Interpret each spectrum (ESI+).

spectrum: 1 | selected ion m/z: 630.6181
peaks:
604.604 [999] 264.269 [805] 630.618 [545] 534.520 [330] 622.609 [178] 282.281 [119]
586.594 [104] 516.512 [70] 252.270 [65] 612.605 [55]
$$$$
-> The ion is C42H80NO2+. This scan alone may not settle the call. Elutes at 508 s.
Peak assignments: 252.270 = C17H34N+; 264.269 = C18H34N+; 516.512 = C35H66NO+; 586.594 = C40H76NO+ loss of C2H4O; 604.604 = C40H78NO2+ loss of C2H2; 612.605 = C42H78NO+ loss of H2O; 630.618 = precursor

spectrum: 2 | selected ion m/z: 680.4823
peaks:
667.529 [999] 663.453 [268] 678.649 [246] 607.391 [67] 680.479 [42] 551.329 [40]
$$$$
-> Best ion formula, uncertain: C42H67NO4P+. Some main peaks are unassigned, so the spectrum may be mixed. Elutes at 481 s.

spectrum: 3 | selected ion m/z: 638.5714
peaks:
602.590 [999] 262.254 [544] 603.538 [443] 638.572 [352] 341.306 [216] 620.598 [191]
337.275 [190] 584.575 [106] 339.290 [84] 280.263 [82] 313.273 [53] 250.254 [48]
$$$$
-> The ion is C39H76NO5+. Likely class: Glycerolipids. Elutes at 483 s.
Peak assignments: 250.254 = C17H32N+; 262.254 = C18H32N+; 280.263 = C18H34NO+; 313.273 = C19H37O3+; 337.275 = C21H37O3+; 339.290 = C21H39O3+; 341.306 = C21H41O3+; 603.538 = C39H71O4+ loss of H2O + NH3; 638.572 = precursor

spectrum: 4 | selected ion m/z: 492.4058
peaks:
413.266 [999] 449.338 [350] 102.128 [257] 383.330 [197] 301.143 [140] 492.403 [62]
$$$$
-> Best ion formula, uncertain: C30H54NO4+. This scan alone may not settle the call. Some main peaks are unassigned, so the spectrum may be mixed. Elutes at 480 s.

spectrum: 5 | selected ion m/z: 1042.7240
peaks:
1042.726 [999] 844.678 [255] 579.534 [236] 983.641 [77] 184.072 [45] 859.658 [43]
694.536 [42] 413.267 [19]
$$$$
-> Probably PC 54:11, C62H102NO8P, as [M+Na]+. This scan alone may not settle the call. Elutes at 494 s.

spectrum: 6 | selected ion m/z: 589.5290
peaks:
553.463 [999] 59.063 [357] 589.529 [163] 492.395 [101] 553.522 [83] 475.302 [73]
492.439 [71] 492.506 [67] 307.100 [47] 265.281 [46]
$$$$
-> Best ion formula, uncertain: C37H69N2O3+. Another ion of the same compound would help confirm this. Some main peaks are unassigned, so the spectrum may be mixed. Elutes at 490 s.

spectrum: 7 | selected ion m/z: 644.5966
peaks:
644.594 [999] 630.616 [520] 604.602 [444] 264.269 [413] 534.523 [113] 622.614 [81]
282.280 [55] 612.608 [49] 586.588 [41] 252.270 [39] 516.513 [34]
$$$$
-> Best ion formula, uncertain: C40H79NNaO3+. Likely class: Sphingolipids. Elutes at 508 s.
Peak assignments: 252.270 = C17H34N+; 264.269 = C18H34N+; 282.280 = C18H36NO+; 586.588 = C38H77NNaO+ loss of C2H2O2; 644.594 = precursor

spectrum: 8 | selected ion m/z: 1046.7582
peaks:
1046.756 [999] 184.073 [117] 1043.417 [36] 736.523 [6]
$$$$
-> C64H105NO8P+; most likely C64H104NO8P as [M+H]+. No structure assigned. Elutes at 502 s.
Peak assignments: 184.073 = C5H15NO4P+; 736.523 = C42H75NO7P+; 1046.756 = precursor

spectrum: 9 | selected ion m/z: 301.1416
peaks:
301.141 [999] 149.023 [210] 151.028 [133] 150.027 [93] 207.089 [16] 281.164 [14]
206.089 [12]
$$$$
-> C16H22NaO4+; most likely C16H22O4 as [M+Na]+. No structure assigned. Elutes at 482 s.

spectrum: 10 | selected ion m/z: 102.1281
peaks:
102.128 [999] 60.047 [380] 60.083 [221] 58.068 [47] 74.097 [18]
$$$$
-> Best ion formula, uncertain: C6H16N+. Elutes at 492 s.

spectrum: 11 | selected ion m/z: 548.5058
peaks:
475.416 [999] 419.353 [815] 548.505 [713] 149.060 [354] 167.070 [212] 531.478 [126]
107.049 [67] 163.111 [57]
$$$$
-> Likely Irganox 1076, CCCCCCCCCCCCCCCCCCOC(=O)CCc1cc(C(C)(C)C)c(O)c(C(C)(C)C)c1 or a close isomer (C35H62O3, [M+NH4]+). Elutes at 487 s.
Peak assignments: 107.049 = C7H7O+; 149.060 = C9H9O2+; 163.111 = C11H15O+; 167.070 = C9H11O3+; 419.353 = C27H47O3+; 475.416 = C31H55O3+ loss of C4H11N; 531.478 = C35H63O3+ loss of NH3; 548.505 = precursor
Ranked candidates for C35H62O3 [M+NH4]+: Irganox 1076, CCCCCCCCCCCCCCCCCCOC(=O)CCc1cc(C(C)(C)C)c(O)c(C(C)(C)C)c1, p=77%; octadecyl 3-(2,3-ditert-butyl-4-hydroxyphenyl)propanoate, CCCCCCCCCCCCCCCCCCOC(=O)CCc1ccc(O)c(C(C)(C)C)c1C(C)(C)C, p=3%; none of these, p=20%

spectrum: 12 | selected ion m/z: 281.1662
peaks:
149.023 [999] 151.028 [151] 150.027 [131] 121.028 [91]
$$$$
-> C16H23O4+; most likely C16H22O4 as [M+H]+. No structure assigned. What was isolated is the M+2 isotope of that ion. Elutes at 482 s.

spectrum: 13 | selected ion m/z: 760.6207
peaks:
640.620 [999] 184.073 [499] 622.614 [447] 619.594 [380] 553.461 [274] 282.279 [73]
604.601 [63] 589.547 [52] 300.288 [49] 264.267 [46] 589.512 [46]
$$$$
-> The ion is C43H87NO7P+. This scan alone may not settle the call. Elutes at 490 s.
Peak assignments: 184.073 = C5H15NO4P+; 264.267 = C18H34N+; 282.279 = C18H36NO+; 300.288 = C18H38NO2+; 553.461 = C30H66O6P+; 604.601 = C40H78NO2+; 622.614 = C40H80NO3+; 640.620 = C40H82NO4+

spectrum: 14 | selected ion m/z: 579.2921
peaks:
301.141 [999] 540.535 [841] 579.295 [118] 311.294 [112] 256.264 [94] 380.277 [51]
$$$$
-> The ion is C32H44NaO8+. This scan alone may not settle the call. Elutes at 485 s.
Peak assignments: 301.141 = C16H22NaO4+; 311.294 = C20H39O2+; 579.295 = precursor

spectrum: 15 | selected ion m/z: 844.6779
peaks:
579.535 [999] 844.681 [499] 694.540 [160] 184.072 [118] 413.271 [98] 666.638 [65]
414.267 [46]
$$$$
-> Probably PC 40:1, C48H94NO8P, as [M+H]+. This scan alone may not settle the call. Elutes at 494 s.
Peak assignments: 579.535 = C37H71O4+; 666.638 = C42H84NO4+; 694.540 = C37H77NO8P+; 844.681 = precursor

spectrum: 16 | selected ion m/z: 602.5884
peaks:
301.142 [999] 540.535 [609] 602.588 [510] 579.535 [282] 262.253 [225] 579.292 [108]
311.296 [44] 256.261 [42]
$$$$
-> The ion is C40H76NO2+. This scan alone may not settle the call. Some main peaks are unassigned, so the spectrum may be mixed. Elutes at 485 s.

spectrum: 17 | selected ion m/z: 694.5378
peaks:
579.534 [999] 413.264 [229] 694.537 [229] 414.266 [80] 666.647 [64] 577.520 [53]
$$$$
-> Best ion formula, uncertain: C37H77NO8P+. This scan alone may not settle the call. Elutes at 494 s.

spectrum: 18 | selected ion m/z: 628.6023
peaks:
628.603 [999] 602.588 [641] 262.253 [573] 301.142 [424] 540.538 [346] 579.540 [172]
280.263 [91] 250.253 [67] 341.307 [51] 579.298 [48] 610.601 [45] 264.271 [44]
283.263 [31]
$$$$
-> Tentatively the lipid Cer 42:3;O2 (C42H79NO3, [M+H-H2O]+). Elutes at 485 s.
Peak assignments: 250.253 = C17H32N+; 262.253 = C18H32N+; 280.263 = C18H34NO+; 283.263 = C18H35O2+; 602.588 = C40H76NO2+ loss of C2H2; 628.603 = precursor

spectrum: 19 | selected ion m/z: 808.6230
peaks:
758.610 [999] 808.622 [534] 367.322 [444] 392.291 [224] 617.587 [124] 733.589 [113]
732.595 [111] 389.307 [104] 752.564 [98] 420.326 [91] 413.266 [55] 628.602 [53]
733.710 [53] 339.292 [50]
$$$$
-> Best ion formula, uncertain: C47H87NO7P+. Elutes at 486 s.
Peak assignments: 367.322 = C23H43O3+; 392.291 = C20H43NO4P+; 413.266 = C19H42O7P+; 617.587 = C41H77O3+; 628.602 = C42H78NO2+; 732.595 = C41H83NO7P+ loss of C6H4; 733.589 = C45H82O5P+ loss of C2H5NO2; 758.610 = C43H85NO7P+ loss of C4H2; 808.622 = precursor

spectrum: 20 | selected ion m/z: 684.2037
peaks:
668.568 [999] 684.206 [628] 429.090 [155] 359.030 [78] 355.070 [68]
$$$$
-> Likely siloxane background ion. This scan alone may not settle the call. Elutes at 484 s.

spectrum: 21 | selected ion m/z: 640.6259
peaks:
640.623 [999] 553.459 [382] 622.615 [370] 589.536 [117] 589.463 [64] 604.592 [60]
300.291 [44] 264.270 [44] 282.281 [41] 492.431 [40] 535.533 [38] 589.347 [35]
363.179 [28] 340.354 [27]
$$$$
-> Best ion formula, uncertain: C40H82NO4+. This scan alone may not settle the call. Elutes at 490 s.

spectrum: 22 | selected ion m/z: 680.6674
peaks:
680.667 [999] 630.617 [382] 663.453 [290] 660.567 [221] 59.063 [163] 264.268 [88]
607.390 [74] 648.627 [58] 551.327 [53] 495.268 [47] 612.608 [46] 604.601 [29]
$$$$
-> Likely inorganic or metal-containing ion. This scan alone may not settle the call. Elutes at 506 s.

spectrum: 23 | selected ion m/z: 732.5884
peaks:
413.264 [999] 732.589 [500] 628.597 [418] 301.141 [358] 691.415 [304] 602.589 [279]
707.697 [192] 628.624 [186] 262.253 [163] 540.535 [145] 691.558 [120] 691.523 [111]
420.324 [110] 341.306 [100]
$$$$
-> Tentative formulas, best first: C41H83NO7P+, score 0.18. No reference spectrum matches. Elutes at 486 s.

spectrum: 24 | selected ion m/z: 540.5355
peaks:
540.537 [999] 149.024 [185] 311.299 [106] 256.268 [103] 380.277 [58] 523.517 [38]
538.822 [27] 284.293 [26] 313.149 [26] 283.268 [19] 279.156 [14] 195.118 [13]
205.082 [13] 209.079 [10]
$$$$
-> Best ion formula, uncertain: C34H70NO3+. Elutes at 485 s.

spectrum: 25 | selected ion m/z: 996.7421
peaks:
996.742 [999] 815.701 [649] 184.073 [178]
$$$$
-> Probably PC 52:9, C60H102NO8P, as [M+H]+. Elutes at 489 s.
Peak assignments: 184.073 = C5H15NO4P+; 996.742 = precursor

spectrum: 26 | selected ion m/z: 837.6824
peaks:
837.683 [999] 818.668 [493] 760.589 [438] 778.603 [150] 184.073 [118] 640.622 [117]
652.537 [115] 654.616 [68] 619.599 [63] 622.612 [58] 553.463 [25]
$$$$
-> C47H95N2NaO6P+; most likely C47H95N2O6P as [M+Na]+. No structure assigned. Elutes at 490 s.
Peak assignments: 622.612 = C40H80NO3+; 652.537 = C37H76NNaO4P+; 778.603 = C44H86NNaO6P+ loss of C3H9N; 837.683 = precursor

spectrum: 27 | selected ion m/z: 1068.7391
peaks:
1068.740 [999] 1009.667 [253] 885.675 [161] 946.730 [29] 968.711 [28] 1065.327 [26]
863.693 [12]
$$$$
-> C64H104NNaO8P+; most likely C64H104NO8P as [M+Na]+. No structure assigned. This scan alone may not settle the call. Elutes at 496 s.
Peak assignments: 1009.667 = C61H95NaO8P+ loss of C3H9N; 1068.740 = precursor

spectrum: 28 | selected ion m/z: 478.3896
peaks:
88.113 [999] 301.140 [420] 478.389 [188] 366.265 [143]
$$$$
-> Best ion formula, uncertain: C29H52NO4+. This scan alone may not settle the call. Elutes at 483 s.
Peak assignments: 88.113 = C5H14N+; 366.265 = C21H36NO4+; 478.389 = precursor

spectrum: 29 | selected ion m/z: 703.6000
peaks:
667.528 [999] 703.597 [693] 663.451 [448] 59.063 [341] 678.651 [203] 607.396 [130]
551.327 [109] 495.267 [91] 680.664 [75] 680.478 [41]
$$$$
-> The ion is C43H79N2O5+. Another ion of the same compound would help confirm this. Some main peaks are unassigned, so the spectrum may be mixed. Elutes at 481 s.

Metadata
Species: Mus musculus
Sample: time: 1 year old; material: retinal tissue; genotype: Abca1/Abcg1 double knockout, cone specific
Dataset: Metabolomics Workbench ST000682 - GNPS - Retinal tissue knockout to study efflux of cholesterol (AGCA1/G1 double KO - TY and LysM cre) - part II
Keywords: Metabolomics Workbench, ST000682, MS analysis
